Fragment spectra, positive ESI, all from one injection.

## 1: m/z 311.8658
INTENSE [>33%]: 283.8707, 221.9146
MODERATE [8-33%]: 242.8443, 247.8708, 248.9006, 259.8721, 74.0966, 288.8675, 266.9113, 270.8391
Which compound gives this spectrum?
Likely inorganic or metal-containing ion. Energy setting: 25.

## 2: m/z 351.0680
INTENSE [>33%]: 198.0762 [C9H12NO4+], 180.0656 [C9H10NO3+], 232.0639 [C9H14NO4S+], 177.9992 [C5H8NO2S2+]
MODERATE [8-33%]: 305.0625 [C11H17N2O4S2+ (loss of CH2O2)], 205.9941 [C6H8NO3S2+], 250.0744 [C9H16NO5S+], 230.0483 [C9H12NO4S+], 128.0708 [C6H10NO2+], 153.9992 [C3H8NO2S2+]
Identity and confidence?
Ion formula probably C12H19N2O6S2+. Energy setting: 25.

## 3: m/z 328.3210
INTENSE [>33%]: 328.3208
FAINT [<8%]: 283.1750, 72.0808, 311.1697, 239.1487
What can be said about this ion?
Ion formula probably C20H42NO2+. Energy setting: 10.

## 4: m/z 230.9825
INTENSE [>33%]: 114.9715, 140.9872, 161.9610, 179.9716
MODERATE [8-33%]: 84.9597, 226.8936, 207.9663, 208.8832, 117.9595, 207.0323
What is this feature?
Likely inorganic or metal-containing ion. Energy setting: 20.

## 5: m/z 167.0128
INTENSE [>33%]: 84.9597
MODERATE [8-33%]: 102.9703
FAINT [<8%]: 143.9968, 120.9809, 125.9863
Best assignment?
Likely inorganic or metal-containing ion. Energy setting: 20.

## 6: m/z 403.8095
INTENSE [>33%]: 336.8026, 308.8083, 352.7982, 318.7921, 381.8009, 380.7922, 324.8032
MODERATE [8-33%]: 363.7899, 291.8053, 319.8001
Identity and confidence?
Likely inorganic or metal-containing ion. Energy setting: 25.

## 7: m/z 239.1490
INTENSE [>33%]: 89.0597 [C4H9O2+]
MODERATE [8-33%]: 133.0859 [C6H13O3+]
FAINT [<8%]: 57.0697 [C4H9+], 67.0541 [C5H7+], 95.0853 [C7H11+], 90.0631
Annotation?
Tentatively pentaethylene glycol, OCCOCCOCCOCCOCCO (C10H22O6, [M+H]+). Energy setting: 30.
Structure candidates for C10H22O6 [M+H]+, most likely first: pentaethylene glycol, OCCOCCOCCOCCOCCO: 0.65 | none of these: 0.35

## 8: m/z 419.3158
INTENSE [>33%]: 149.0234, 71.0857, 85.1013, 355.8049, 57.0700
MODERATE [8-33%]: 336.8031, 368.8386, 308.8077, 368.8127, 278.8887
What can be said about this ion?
The ion is C26H43O4+. Energy setting: 25.

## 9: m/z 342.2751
INTENSE [>33%]: 342.2748 [C18H36N3O3+ (precursor)]
MODERATE [8-33%]: 324.2644 [C18H34N3O2+ (loss of H2O)]
FAINT [<8%]: 318.8453, 227.1752 [C12H23N2O2+], 301.1410, 300.8347, 226.1433 [C12H20NO3+], 325.2677, 209.1647 [C12H21N2O+], 100.1119 [C6H14N+]
Annotation?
Ion formula probably C18H36N3O3+. Energy setting: 20.

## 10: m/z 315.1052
INTENSE [>33%]: 315.1048 [C12H20NaO8+ (precursor)], 139.0729 [C6H12NaO2+]
MODERATE [8-33%]: 232.9280, 250.9386, 199.0213 [C6H8NaO6+]
FAINT [<8%]: 135.0027, 264.9318, 164.9202, 282.9422, 221.9133
Which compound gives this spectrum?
Ion formula probably C12H20NaO8+. Energy setting: 20.

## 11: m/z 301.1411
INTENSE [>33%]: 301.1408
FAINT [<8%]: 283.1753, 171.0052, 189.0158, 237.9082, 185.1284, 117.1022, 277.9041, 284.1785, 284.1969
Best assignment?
The ion is C16H22NaO4+. Energy setting: 10.

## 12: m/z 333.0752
INTENSE [>33%]: 201.0325 [C7H9N2O3S+], 169.0063 [C6H5N2O2S+]
MODERATE [8-33%]: 135.0025, 141.0113 [C5H5N2OS+]
FAINT [<8%]: 202.0363, 86.0960, 309.9003, 264.9607, 133.0491, 203.9026
Best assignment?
Ion formula probably C12H17N2O7S+. Energy setting: 20.
Structure candidates for C12H16N2O7S [M+H]+, most likely first: COC(=O)Cc1cn(C2OC(CO)C(O)C2O)c(=S)[nH]c1=O: 0.37 | COC(=O)Cc1cn(C2OC(CO)C(O)C2O)c(=O)[nH]c1=S: 0.04 | COC(C=O)c1cn(C2OC(CO)C(O)C2O)c(=S)[nH]c1=O: 0.03 | none of these: 0.56

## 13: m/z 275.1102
INTENSE [>33%]: 275.1101 [C10H20NaO7+ (precursor)]
FAINT [<8%]: 217.1046 [C8H18NaO5+ (loss of C2H2O2)], 196.1120, 210.9505, 226.8937
What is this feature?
Ion formula probably C10H20NaO7+. Energy setting: 25.

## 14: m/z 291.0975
INTENSE [>33%]: 245.0919 [C13H13N2O3+ (loss of CH2O2)], 291.0975 [C14H15N2O5+ (precursor)]
MODERATE [8-33%]: 160.0753 [C10H10NO+], 146.0445 [C5H8NO4+], 201.1020 [C12H13N2O+ (loss of C2H2O4)], 247.1075 [C13H15N2O3+ (loss of CO2)], 114.0545 [C5H8NO2+], 246.0954
FAINT [<8%]: 248.9006, 199.0862 [C12H11N2O+ (loss of C2H4O4)]
Annotation?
Likely formula C14H14N2O5 ([M+H]+, ion C14H15N2O5+). Energy setting: 20.
Structure candidates for C14H14N2O5 [M+H]+, most likely first: CC1(C(=O)O)NC(C(=O)O)CC12C(=O)Nc1ccccc12 (in silico): 0.13 | none of these: 0.87

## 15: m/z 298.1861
INTENSE [>33%]: 253.1281 [C10H21O7+ (loss of C2H7N)], 298.1859 [C12H28NO7+ (precursor)]
FAINT [<8%]: 254.1315, 235.1175 [C10H19O6+ (loss of C2H9NO)], 279.2320, 274.8810, 207.1226, 256.2631, 292.8921, 274.9744
What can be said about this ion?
Likely formula C12H24O7 ([M+NH4]+, ion C12H28NO7+). This scan alone may not settle the call. Energy setting: 10.

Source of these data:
Species named by the depositors: Homo sapiens
Project: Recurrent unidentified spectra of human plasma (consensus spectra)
